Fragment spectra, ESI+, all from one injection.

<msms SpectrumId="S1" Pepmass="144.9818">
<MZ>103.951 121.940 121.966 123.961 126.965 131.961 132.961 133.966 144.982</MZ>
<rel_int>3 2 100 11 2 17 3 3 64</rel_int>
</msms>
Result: Likely inorganic or metal-containing ion. Estimated probability 0.80. It comes off at 9.1 min.

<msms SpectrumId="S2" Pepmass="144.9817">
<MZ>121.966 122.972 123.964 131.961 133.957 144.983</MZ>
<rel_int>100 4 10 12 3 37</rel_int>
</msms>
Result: Likely inorganic or metal-containing ion. Estimated probability 0.80. It comes off at 9.1 min.

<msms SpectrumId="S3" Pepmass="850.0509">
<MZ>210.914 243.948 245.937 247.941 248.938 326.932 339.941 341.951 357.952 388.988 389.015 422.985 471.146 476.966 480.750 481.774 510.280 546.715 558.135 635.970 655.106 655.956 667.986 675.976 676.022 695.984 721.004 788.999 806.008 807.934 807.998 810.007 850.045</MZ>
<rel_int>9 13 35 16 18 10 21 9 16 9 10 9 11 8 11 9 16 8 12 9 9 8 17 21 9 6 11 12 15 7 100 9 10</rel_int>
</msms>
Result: Precursor loses C3H6 to 807.998, C5H7NO3 to 721.004. It comes off at 9.1 min.

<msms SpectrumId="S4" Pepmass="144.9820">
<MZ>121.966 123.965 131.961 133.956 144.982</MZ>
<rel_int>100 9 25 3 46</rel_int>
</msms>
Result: Likely inorganic or metal-containing ion. Estimated probability 0.80. It comes off at 9.1 min.

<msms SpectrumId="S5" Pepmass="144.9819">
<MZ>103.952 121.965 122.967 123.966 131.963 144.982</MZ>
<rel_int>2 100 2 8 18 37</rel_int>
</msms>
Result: Likely inorganic or metal-containing ion. Estimated probability 0.80. It comes off at 9.1 min.

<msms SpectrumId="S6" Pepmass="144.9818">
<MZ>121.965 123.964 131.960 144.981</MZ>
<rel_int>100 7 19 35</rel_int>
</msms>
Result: Likely inorganic or metal-containing ion. Estimated probability 0.80. It comes off at 9.1 min.

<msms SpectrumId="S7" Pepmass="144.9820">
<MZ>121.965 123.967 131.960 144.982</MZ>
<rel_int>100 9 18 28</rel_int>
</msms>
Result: Likely inorganic or metal-containing ion. Estimated probability 0.80. It comes off at 9.1 min.

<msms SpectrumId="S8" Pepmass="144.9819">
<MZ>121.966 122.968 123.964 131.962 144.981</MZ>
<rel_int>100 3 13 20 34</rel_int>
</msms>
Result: Likely inorganic or metal-containing ion. Estimated probability 0.80. It comes off at 9.1 min.

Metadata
Organism or sample type: Citrus medica
MS platform: maXis 4G
Strain: Citron
Extract: ethanol
Material: leaf
Project: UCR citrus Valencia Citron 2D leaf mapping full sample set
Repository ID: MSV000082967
